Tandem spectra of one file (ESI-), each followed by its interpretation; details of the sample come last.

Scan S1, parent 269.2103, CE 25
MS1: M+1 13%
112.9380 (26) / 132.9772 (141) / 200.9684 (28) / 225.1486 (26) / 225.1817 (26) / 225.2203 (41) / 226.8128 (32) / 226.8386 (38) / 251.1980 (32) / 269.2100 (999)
Best ion formula, uncertain: C16H29O3-. This scan alone may not settle the call. RT 353 s.

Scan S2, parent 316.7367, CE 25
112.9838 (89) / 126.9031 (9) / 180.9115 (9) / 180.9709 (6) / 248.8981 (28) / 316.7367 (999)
Reads as inorganic or metal-containing ion. Confidence 0.80. RT 355 s.

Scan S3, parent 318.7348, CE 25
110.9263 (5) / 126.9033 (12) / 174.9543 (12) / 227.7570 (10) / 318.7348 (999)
Reads as inorganic or metal-containing ion. Confidence 0.65. RT 355 s.

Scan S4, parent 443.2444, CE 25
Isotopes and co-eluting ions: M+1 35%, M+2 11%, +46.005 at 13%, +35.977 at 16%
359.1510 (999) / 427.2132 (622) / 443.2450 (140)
Candidate ion formulas, none certain: C23H39O6S-, score 0.45. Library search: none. RT 356 s.

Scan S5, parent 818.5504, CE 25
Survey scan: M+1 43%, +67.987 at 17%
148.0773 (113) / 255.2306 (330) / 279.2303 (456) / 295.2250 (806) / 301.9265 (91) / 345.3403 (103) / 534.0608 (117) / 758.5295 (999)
Tentatively the lipid PC 34:2;O (C42H80NO9P, [M+HCOO]-). Confidence 0.54. RT 359 s.
Peaks:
758.5295 C41H77NO9P- (loss of C2H4O2)
295.2250 C18H31O3-
279.2303 C18H31O2-
255.2306 C16H31O2-

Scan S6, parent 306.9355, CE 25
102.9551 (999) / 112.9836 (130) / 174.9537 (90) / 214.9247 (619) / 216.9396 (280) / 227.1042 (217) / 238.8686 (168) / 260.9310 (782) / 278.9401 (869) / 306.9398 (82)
Reads as inorganic or metal-containing ion. Confidence 0.80. RT 360 s.

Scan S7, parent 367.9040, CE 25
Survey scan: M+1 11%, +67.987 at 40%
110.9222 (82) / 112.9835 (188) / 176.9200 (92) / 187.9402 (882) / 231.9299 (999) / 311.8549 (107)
Reads as inorganic or metal-containing ion. Confidence 0.80. RT 363 s.

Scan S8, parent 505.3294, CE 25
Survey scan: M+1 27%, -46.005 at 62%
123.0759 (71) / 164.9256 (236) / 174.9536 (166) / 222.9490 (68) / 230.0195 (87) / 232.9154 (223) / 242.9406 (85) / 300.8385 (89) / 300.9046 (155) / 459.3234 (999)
Best ion formula, uncertain: C33H45O4-. This scan alone may not settle the call. Confidence 0.86. RT 363 s.
Peaks:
459.3234 C32H43O2- (loss of CH2O2)

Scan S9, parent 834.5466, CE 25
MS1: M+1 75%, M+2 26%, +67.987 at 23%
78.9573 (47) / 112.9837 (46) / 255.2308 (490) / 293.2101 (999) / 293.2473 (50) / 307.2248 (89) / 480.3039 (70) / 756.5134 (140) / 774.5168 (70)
Probably PC 34:2;O2, C42H80NO10P, as [M+HCOO]-. Confidence 0.89. RT 364 s.
Peaks:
756.5134 C41H75NO9P- (loss of C2H6O3)
307.2248 C19H31O3-
293.2473 C19H33O2-
293.2101 C18H29O3-
255.2308 C16H31O2-

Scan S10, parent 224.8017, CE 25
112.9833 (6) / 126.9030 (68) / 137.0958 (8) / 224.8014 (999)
Reads as inorganic or metal-containing ion. This scan alone may not settle the call. Confidence 0.78. RT 365 s.

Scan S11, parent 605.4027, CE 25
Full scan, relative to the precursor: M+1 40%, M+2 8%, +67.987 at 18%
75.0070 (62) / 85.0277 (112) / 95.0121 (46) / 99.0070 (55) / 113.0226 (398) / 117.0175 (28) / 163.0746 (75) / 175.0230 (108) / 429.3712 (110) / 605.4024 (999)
Best ion formula, uncertain: C35H57O8-. This scan alone may not settle the call. Confidence 0.86. RT 366 s.
Peaks:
605.4024 C35H57O8- (precursor)
429.3712 C29H49O2-
175.0230 C6H7O6-
163.0746 C10H11O2-
117.0175 C4H5O4-
113.0226 C5H5O3-
95.0121 C5H3O2-

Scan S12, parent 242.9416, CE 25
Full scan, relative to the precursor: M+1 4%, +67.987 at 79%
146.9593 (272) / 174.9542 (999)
Reads as inorganic or metal-containing ion. This scan alone may not settle the call. Confidence 0.78. RT 366 s.

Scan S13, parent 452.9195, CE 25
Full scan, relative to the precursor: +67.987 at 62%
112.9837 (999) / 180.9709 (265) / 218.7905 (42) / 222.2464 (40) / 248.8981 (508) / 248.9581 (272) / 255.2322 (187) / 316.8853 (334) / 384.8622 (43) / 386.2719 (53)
Reads as inorganic or metal-containing ion. Confidence 0.80. RT 366 s.

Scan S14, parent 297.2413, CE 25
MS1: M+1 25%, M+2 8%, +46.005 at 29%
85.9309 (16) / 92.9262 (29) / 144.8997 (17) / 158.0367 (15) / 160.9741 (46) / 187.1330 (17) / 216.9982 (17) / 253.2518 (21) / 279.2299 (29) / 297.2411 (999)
Best ion formula, uncertain: C18H33O3-. RT 366 s.

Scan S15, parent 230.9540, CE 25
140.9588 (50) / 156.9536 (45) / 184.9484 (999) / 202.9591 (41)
Reads as inorganic or metal-containing ion. Confidence 0.80. RT 367 s.

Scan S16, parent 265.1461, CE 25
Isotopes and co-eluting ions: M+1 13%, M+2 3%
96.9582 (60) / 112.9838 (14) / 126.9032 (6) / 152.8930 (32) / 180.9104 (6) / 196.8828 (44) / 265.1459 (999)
Reads as inorganic or metal-containing ion. Confidence 0.80. RT 367 s.

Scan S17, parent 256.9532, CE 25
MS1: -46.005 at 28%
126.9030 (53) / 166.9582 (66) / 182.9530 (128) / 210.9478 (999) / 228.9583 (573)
Reads as inorganic or metal-containing ion. Confidence 0.80. RT 367 s.

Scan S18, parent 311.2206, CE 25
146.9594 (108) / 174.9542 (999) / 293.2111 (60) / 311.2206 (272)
Best ion formula, uncertain: C18H31O4-. Much of the strong signal is not assigned to this ion. The spectrum may be mixed. RT 368 s.

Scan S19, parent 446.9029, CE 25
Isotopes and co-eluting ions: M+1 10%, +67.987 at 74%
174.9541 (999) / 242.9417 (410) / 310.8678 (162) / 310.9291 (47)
Reads as inorganic or metal-containing ion. Confidence 0.80. RT 369 s.

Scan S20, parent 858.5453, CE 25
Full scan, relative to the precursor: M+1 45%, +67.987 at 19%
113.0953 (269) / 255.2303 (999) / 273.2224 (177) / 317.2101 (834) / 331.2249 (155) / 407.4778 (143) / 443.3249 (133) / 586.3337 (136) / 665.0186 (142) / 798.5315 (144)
Tentatively the lipid PC 36:4;O2 (C44H80NO10P, [M+HCOO]-). Confidence 0.62. RT 369 s.
Peaks:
443.3249 C25H48O4P-
331.2249 C21H31O3-
317.2101 C20H29O3-
255.2303 C16H31O2-
113.0953 C7H13O-

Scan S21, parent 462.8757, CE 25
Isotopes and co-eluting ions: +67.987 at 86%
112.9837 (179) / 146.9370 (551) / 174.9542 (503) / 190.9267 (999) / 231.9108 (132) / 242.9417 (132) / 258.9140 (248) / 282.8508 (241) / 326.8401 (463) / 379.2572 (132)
Reads as inorganic or metal-containing ion. Confidence 0.80. RT 369 s.

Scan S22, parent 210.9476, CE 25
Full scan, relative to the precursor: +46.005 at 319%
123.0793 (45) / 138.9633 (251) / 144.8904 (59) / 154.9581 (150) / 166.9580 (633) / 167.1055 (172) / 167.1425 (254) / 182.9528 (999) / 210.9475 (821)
Reads as inorganic or metal-containing ion. Confidence 0.80. RT 369 s.

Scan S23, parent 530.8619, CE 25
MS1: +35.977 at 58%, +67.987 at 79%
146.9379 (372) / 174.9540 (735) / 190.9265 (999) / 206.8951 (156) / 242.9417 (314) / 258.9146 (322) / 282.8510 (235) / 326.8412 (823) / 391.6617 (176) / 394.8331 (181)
Reads as inorganic or metal-containing ion. Confidence 0.80. RT 370 s.

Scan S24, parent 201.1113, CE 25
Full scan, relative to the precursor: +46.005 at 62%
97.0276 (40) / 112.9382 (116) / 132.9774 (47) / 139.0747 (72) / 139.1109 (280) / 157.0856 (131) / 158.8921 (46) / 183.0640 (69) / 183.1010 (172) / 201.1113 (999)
Best ion formula, uncertain: C10H17O4-. Confidence 0.69. RT 371 s.
Peaks:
201.1113 C10H17O4- (precursor)
183.1010 C10H15O3- (loss of H2O)
157.0856 C8H13O3- (loss of C2H4O)
139.1109 C9H15O- (loss of CH2O3)
139.0747 C8H11O2- (loss of C2H6O2)

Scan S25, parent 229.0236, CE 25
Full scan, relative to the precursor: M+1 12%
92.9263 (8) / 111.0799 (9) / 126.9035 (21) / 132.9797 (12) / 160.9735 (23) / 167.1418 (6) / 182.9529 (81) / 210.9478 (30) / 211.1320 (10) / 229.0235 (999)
Reads as inorganic or metal-containing ion. Confidence 0.80. RT 371 s.

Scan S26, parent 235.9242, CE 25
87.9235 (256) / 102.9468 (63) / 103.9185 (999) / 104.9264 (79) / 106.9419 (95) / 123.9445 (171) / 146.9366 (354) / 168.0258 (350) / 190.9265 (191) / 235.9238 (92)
Reads as inorganic or metal-containing ion. Confidence 0.80. RT 373 s.

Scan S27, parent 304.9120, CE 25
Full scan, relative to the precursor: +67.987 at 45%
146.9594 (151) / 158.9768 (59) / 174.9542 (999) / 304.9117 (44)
Reads as inorganic or metal-containing ion. This scan alone may not settle the call. Confidence 0.78. RT 373 s.

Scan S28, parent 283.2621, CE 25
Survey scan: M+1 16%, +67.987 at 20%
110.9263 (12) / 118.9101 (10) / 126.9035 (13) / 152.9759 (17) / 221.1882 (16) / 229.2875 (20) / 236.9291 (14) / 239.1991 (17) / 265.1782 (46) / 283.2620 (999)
Best ion formula, uncertain: C18H35O2-. This scan alone may not settle the call. RT 375 s.

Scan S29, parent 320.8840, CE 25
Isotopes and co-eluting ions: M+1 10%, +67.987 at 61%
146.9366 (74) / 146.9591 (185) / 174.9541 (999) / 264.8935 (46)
Reads as inorganic or metal-containing ion. Confidence 0.80. RT 375 s.

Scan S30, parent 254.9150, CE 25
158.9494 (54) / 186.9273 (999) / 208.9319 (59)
Reads as inorganic or metal-containing ion. Confidence 0.80. The spectrum may be mixed. RT 375 s.

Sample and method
Mass spectrometer: Thermo Q Exactive Plus Orbitrap
Preparation in this study: Liver lipids extracted by MTBE/methanol/water, dried under nitrogen; reversed-phase C18 UPLC; Q Exactive Plus, positive and negative ESI, MS1 200-1800, HCD MS2; LipidSearch identification.
Method: negative mode, reversed phase C18
Run type: pooled QC
Sample: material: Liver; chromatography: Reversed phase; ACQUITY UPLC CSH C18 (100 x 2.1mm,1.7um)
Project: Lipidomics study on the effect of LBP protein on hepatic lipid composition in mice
